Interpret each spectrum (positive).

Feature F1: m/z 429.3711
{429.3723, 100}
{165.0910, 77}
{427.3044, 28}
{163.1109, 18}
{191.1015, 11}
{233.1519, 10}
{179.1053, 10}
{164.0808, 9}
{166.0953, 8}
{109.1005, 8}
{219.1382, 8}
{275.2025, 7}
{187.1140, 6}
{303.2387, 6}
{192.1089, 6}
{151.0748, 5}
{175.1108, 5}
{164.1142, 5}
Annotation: Ion formula probably C29H49O2+. RT 9.7 min.
Peaks:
109.1005: C8H13+
151.0748: C9H11O2+
163.1109: C11H15O+
165.0910: C10H13O2+
175.1108: C12H15O+
219.1382: C14H19O2+
233.1519: C15H21O2+ (loss of C14H28)
429.3723: C29H49O2+ (precursor)

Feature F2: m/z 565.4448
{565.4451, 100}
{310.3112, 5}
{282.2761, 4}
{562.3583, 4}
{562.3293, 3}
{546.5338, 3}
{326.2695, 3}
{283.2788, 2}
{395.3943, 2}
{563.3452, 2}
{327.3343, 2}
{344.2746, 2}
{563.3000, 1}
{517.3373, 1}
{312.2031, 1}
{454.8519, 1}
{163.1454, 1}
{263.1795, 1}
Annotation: Ion formula probably C32H62NaO6+. Another ion of the same compound would help confirm this. RT 9.7 min.

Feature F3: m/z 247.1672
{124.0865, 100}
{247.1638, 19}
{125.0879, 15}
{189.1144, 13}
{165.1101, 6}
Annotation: Ion formula probably C12H19N6+. RT 9.7 min.
Peaks:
124.0865: C6H10N3+ (loss of C6H9N3)
189.1144: C10H13N4+ (loss of C2H6N2)
247.1638: C12H19N6+ (precursor)

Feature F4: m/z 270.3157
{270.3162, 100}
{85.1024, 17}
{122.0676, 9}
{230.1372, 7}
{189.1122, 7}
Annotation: Ion formula C18H40N+; adduct and structure open. RT 9.8 min.

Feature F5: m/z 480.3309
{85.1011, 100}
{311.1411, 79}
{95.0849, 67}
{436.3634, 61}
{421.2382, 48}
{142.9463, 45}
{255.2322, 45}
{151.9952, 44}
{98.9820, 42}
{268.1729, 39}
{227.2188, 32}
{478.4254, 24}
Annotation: Ion formula probably C27H46NO6+. RT 9.9 min.

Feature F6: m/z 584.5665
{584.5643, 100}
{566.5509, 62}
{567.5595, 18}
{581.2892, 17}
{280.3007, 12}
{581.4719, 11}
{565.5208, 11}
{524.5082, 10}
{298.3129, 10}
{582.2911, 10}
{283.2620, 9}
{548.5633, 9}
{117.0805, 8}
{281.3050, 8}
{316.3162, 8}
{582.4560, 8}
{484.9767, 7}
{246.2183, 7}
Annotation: Formula: undetermined. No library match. RT 9.9 min.

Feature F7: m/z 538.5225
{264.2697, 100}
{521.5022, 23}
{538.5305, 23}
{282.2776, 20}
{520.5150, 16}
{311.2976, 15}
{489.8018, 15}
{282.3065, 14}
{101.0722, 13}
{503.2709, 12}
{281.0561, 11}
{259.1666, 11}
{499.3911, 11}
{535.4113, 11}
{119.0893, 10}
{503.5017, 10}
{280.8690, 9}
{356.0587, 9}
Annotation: Ion formula C34H68NO3+; adduct and structure open. This scan alone may not settle the call. RT 9.9 min.

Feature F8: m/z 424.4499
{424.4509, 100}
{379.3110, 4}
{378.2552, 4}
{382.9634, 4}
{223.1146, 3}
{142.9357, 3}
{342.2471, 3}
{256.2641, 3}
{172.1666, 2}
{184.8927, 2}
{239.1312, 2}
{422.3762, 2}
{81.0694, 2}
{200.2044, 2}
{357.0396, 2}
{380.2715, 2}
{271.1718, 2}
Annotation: Ion formula probably C28H58NO+. This scan alone may not settle the call. RT 9.9 min.

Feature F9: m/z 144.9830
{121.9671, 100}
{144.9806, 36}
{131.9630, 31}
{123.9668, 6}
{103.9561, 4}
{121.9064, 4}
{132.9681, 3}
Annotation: Reads as inorganic or metal-containing ion. RT 10.0 min.

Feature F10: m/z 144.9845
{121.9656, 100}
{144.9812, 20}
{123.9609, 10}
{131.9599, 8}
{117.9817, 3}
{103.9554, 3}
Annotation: Reads as inorganic or metal-containing ion. This scan alone may not settle the call. RT 10.1 min.

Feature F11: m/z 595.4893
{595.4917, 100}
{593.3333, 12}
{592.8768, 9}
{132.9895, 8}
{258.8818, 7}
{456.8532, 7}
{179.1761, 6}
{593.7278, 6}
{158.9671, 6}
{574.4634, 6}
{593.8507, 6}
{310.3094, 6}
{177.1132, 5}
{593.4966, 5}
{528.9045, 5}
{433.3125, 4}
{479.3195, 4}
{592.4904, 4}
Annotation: Ion formula probably C36H67O6+. This scan alone may not settle the call. RT 10.2 min.

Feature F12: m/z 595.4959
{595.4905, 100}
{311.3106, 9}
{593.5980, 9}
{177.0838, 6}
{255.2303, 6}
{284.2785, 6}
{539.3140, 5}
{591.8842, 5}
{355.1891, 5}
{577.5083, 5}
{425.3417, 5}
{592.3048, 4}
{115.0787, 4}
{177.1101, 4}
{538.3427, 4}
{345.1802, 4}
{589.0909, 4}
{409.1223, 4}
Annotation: Ion formula probably C36H67O6+. This scan alone may not settle the call. RT 10.2 min.

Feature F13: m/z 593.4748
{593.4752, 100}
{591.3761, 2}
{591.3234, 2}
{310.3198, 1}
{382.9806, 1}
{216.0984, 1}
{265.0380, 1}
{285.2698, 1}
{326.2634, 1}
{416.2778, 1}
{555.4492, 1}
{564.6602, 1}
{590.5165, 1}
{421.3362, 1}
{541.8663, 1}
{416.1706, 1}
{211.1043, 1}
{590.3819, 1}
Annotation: Ion formula probably C36H65O6+. This scan alone may not settle the call. RT 10.2 min.

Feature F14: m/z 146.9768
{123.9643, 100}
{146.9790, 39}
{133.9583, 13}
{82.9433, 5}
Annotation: Reads as inorganic or metal-containing ion. RT 10.3 min.

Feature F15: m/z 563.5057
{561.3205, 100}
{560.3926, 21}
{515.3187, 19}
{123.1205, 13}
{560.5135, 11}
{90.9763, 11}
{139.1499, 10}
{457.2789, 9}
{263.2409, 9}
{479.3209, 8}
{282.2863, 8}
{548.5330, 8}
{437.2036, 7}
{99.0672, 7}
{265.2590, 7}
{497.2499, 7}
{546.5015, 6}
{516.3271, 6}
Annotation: Ion formula C36H67O4+; adduct and structure open. This scan alone may not settle the call. Much of the strong signal is not assigned to this ion. RT 10.3 min.

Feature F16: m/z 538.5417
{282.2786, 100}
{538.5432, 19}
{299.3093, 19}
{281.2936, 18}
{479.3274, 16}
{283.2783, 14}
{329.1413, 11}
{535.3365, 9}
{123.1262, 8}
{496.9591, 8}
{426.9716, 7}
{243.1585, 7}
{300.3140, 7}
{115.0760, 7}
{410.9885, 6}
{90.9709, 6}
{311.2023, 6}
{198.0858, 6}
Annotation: Ion formula probably C34H69N2O2+. What was isolated is the M+1 isotope of that ion. RT 10.4 min.

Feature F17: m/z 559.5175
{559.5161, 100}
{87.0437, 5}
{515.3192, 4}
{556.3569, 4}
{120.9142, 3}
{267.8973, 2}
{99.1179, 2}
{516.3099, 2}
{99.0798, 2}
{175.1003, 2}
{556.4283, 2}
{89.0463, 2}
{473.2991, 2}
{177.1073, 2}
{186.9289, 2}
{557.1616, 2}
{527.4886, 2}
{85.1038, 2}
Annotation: Ion formula probably C34H68N2NaO2+. Another ion of the same compound would help confirm this. RT 10.4 min.

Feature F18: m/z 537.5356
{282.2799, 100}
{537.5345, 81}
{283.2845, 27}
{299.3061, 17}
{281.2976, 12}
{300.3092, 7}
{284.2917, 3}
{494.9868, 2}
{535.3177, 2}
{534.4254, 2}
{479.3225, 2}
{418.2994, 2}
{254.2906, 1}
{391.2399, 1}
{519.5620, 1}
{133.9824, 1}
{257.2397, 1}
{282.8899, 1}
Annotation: Tentatively N-[2-(hexadecanoylamino)ethyl]hexadecanamide, CCCCCCCCCCCCCCCC(=O)NCCNC(=O)CCCCCCCCCCCCCCC or a related isomer (C34H68N2O2, [M+H]+). Likely class: Fatty Acyls. This scan alone may not settle the call. RT 10.4 min.
Candidates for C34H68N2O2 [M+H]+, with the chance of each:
N-[2-(hexadecanoylamino)ethyl]hexadecanamide, CCCCCCCCCCCCCCCC(=O)NCCNC(=O)CCCCCCCCCCCCCCC (63%)
none of these (37%)
Peaks:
282.2799: C18H36NO+
299.3061: C18H39N2O+
537.5345: C34H69N2O2+ (precursor)

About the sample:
Organism: Homo sapiens
Mass spectrometer: maXis impact HD
This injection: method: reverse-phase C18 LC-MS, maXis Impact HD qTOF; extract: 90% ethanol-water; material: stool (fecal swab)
Data set: American Gut Phase 1 - Metabolomics
Tags: human, stool, fecal, metabolome
Repository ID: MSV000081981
